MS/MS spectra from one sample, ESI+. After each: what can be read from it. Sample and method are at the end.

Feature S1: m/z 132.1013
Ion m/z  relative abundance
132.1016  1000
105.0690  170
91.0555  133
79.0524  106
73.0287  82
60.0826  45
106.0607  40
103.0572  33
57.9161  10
Neutral losses: C3H9N to 73.0287. Ion formula C6H14NO2+; adduct and structure open. A better scan would help confirm this. RT 3.0 min.

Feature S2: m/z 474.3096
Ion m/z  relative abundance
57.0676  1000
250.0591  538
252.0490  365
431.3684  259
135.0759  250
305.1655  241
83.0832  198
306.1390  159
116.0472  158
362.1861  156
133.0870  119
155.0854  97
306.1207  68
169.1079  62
Ion formula probably C28H45NO3P+. A better scan would help confirm this. Some main peaks are unassigned, so the spectrum may be mixed. RT 3.0 min.

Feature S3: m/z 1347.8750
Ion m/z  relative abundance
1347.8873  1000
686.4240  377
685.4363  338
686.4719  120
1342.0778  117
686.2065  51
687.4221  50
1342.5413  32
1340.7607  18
Ion formula C84H126NaO8P2+; adduct and structure open. Another ion of the same compound would help confirm this. RT 3.8 min.

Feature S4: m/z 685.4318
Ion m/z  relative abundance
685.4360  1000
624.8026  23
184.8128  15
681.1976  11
Ion formula C42H63NaO4P+; adduct and structure open. Another ion of the same compound would help confirm this. RT 3.8 min.

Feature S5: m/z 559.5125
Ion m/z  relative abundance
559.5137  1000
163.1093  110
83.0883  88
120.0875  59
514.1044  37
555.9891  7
Ion formula probably C34H68N2NaO2+. Another ion of the same compound would help confirm this. RT 3.7 min.

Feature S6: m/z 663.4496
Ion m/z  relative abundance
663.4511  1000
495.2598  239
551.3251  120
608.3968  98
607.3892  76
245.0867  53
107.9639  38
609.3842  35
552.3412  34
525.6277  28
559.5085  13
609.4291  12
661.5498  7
Neutral losses: C4H8 to 607.3892. Assigned ions: 551.3251 C34H48O4P+, 495.2598 C30H40O4P+. Likely Tris(2,4-di-tert-butylphenyl)phosphate, CC(C)(C)c1ccc(OP(=O)(Oc2ccc(C(C)(C)C)cc2C(C)(C)C)Oc2ccc(C(C)(C)C)cc2C(C)(C)C)c(C(C)(C)C)c1 (C42H63O4P, [M+H]+). RT 3.8 min.
Ranked candidates for C42H63O4P [M+H]+: Tris(2,4-di-tert-butylphenyl)phosphate, CC(C)(C)c1ccc(OP(=O)(Oc2ccc(C(C)(C)C)cc2C(C)(C)C)Oc2ccc(C(C)(C)C)cc2C(C)(C)C)c(C(C)(C)C)c1 (0.74); tris(3,5-ditert-butylphenyl) phosphate, CC(C)(C)c1cc(OP(=O)(Oc2cc(C(C)(C)C)cc(C(C)(C)C)c2)Oc2cc(C(C)(C)C)cc(C(C)(C)C)c2)cc(C(C)(C)C)c1 (0.04); none of these (0.22)

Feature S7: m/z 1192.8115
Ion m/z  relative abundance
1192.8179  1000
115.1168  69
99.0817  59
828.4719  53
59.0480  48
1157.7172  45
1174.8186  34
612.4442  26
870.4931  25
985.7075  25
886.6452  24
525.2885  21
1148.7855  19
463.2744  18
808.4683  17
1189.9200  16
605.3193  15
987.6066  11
Low-mass fragments fit 99.0817 C6H11O+, 59.0480 C3H7O+. No formula scored well. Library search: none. RT 3.3 min.

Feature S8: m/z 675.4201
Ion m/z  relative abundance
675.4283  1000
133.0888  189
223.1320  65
Ion formula probably C40H60NaO7+. A better scan would help confirm this. RT 3.3 min.

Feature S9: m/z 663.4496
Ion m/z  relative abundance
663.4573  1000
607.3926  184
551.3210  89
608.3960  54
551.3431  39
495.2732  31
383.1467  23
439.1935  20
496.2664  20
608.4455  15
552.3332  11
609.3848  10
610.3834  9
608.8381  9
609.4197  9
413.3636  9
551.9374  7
C42H64O4P+; most likely C42H63O4P as [M+H]+. No structure assigned. A better scan would help confirm this. RT 3.8 min.
Ranked candidates for C42H63O4P [M+H]+: Tris(2,4-di-tert-butylphenyl)phosphate, CC(C)(C)c1ccc(OP(=O)(Oc2ccc(C(C)(C)C)cc2C(C)(C)C)Oc2ccc(C(C)(C)C)cc2C(C)(C)C)c(C(C)(C)C)c1 (0.35); tris(2,6-ditert-butylphenyl) phosphate, CC(C)(C)c1cccc(C(C)(C)C)c1OP(=O)(Oc1c(C(C)(C)C)cccc1C(C)(C)C)Oc1c(C(C)(C)C)cccc1C(C)(C)C (0.10); tris(2,3-ditert-butylphenyl) phosphate, CC(C)(C)c1cccc(OP(=O)(Oc2cccc(C(C)(C)C)c2C(C)(C)C)Oc2cccc(C(C)(C)C)c2C(C)(C)C)c1C(C)(C)C (0.03); none of these (0.52)

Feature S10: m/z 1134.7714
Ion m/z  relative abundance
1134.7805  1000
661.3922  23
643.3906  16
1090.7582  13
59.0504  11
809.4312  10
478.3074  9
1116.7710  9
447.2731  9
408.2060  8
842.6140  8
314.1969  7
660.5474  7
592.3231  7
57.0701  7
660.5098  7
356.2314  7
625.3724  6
Low-mass fragments fit 59.0504 C3H7O+, 57.0701 C4H9+. No formula scored well. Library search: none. RT 3.3 min.

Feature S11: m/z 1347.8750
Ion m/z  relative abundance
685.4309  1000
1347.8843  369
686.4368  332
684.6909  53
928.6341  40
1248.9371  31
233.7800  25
Ion formula C84H126NaO8P2+; adduct and structure open. Another ion of the same compound would help confirm this. Some main peaks are unassigned, so the spectrum may be mixed. RT 3.8 min.

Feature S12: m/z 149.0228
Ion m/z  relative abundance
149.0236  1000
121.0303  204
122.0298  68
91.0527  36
Ion formula probably C8H5O3+. RT 3.1 min.

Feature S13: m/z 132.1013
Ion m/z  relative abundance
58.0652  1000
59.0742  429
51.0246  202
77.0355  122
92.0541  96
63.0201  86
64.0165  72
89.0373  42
C6H14NO2+; most likely C6H13NO2 as [M+H]+. No structure assigned. RT 3.0 min.
Ranked candidates: Alanine betaine, CC(C(=O)[O-])[N+](C)(C)C as [M+H]+ (0.29); (2-methoxy-2-oxoethyl)-trimethylazanium, COC(=O)C[N+](C)(C)C as [M]+ (0.07); Beta-alanine betaine, C[N+](C)(C)CCC(=O)[O-] as [M+H]+ (0.04); (3-hydroxy-2-oxopropyl)-trimethylazanium, C[N+](C)(C)CC(=O)CO as [M]+ (0.04); none of these (0.56)

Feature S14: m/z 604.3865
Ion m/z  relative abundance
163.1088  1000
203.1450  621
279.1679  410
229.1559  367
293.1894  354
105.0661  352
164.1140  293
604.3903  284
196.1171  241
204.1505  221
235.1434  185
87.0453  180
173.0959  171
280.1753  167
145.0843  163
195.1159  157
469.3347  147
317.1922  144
Low-mass fragments fit 87.0453 C4H7O2+. No formula scored well. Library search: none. RT 3.0 min.

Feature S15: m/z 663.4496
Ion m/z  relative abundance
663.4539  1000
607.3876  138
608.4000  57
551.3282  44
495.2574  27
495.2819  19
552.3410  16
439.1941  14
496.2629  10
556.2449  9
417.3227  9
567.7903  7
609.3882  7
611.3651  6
Neutral losses: C4H8 to 607.3876. C42H64O4P+; most likely C42H63O4P as [M+H]+. No structure assigned. A better scan would help confirm this. RT 3.8 min.
Ranked candidates for C42H63O4P [M+H]+: Tris(2,4-di-tert-butylphenyl)phosphate, CC(C)(C)c1ccc(OP(=O)(Oc2ccc(C(C)(C)C)cc2C(C)(C)C)Oc2ccc(C(C)(C)C)cc2C(C)(C)C)c(C(C)(C)C)c1 (0.19); tris(2,3-ditert-butylphenyl) phosphate, CC(C)(C)c1cccc(OP(=O)(Oc2cccc(C(C)(C)C)c2C(C)(C)C)Oc2cccc(C(C)(C)C)c2C(C)(C)C)c1C(C)(C)C (0.09); tris(2,6-ditert-butylphenyl) phosphate, CC(C)(C)c1cccc(C(C)(C)C)c1OP(=O)(Oc1c(C(C)(C)C)cccc1C(C)(C)C)Oc1c(C(C)(C)C)cccc1C(C)(C)C (0.04); none of these (0.68)

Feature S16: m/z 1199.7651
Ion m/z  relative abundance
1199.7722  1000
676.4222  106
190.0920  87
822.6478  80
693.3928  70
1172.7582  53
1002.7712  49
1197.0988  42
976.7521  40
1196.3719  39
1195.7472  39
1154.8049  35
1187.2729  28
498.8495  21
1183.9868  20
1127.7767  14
Ion formula probably C73H108NaO12+. A better scan would help confirm this. RT 3.5 min.

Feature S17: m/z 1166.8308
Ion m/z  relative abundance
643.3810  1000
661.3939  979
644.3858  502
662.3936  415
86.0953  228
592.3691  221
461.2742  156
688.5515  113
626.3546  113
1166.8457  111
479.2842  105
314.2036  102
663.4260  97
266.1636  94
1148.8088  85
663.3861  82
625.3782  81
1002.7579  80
Low-mass fragments fit 86.0953 C5H12N+. No formula scored well. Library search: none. RT 3.5 min.

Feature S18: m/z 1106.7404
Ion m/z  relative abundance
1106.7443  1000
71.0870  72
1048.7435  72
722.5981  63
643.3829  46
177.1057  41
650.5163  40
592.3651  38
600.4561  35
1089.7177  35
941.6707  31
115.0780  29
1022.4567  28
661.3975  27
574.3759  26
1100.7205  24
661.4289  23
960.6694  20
Neutral losses: NH3 to 1089.7177. No formula scored well. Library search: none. RT 3.2 min.

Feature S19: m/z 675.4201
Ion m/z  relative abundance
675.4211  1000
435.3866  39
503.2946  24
Ion formula probably C40H60NaO7+. A better scan would help confirm this. RT 3.3 min.

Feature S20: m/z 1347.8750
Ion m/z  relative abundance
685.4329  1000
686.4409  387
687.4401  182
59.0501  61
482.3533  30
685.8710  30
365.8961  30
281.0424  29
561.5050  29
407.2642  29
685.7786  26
Ion formula C84H126NaO8P2+; adduct and structure open. Another ion of the same compound would help confirm this. Some main peaks are unassigned, so the spectrum may be mixed. RT 3.8 min.

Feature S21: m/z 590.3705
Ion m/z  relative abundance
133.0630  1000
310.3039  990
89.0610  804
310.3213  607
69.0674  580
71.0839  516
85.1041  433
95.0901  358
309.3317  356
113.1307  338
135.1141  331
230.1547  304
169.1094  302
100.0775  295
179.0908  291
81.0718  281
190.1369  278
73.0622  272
Low-mass fragments fit 113.1307 C8H17+, 89.0610 C4H9O2+, 71.0839 C5H11+. No formula scored well. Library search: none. RT 3.0 min.

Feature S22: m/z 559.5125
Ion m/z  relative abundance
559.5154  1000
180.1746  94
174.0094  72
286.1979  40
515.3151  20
Ion formula probably C34H68N2NaO2+. Another ion of the same compound would help confirm this. RT 3.7 min.

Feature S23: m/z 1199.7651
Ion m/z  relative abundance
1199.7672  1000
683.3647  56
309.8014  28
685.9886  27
Tentatively Antioxidant 1010, CC(C)(C)c1cc(CCC(=O)OCC(COC(=O)CCc2cc(C(C)(C)C)c(O)c(C(C)(C)C)c2)(COC(=O)CCc2cc(C(C)(C)C)c(O)c(C(C)(C)C)c2)COC(=O)CCc2cc(C(C)(C)C)c(O)c(C(C)(C)C)c2)cc(C(C)(C)C)c1O (C73H108O12, [M+Na]+). A better scan would help confirm this. RT 3.5 min.
Ranked candidates for C73H108O12 [M+Na]+: Antioxidant 1010, CC(C)(C)c1cc(CCC(=O)OCC(COC(=O)CCc2cc(C(C)(C)C)c(O)c(C(C)(C)C)c2)(COC(=O)CCc2cc(C(C)(C)C)c(O)c(C(C)(C)C)c2)COC(=O)CCc2cc(C(C)(C)C)c(O)c(C(C)(C)C)c2)cc(C(C)(C)C)c1O (0.64); none of these (0.36)

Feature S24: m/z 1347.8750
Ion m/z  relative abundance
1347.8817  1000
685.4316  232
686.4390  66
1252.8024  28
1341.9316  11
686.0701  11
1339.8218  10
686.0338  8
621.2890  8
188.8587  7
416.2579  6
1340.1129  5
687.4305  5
Ion formula C84H126NaO8P2+; adduct and structure open. Another ion of the same compound would help confirm this. RT 3.8 min.

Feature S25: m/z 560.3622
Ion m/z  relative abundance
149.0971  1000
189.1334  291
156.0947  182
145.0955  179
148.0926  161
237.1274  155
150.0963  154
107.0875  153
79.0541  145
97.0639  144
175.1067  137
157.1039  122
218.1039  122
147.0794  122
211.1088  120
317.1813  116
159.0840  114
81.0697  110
Low-mass fragments fit 145.0955 C6H13N2O2+, 81.0697 C6H9+, 79.0541 C6H7+. No formula scored well. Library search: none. RT 3.1 min.

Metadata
Organism or sample type: Antarctic bacteria
MS platform: Agilent QTOF
Treatment: sodium nitroprusside (SNP)
Title: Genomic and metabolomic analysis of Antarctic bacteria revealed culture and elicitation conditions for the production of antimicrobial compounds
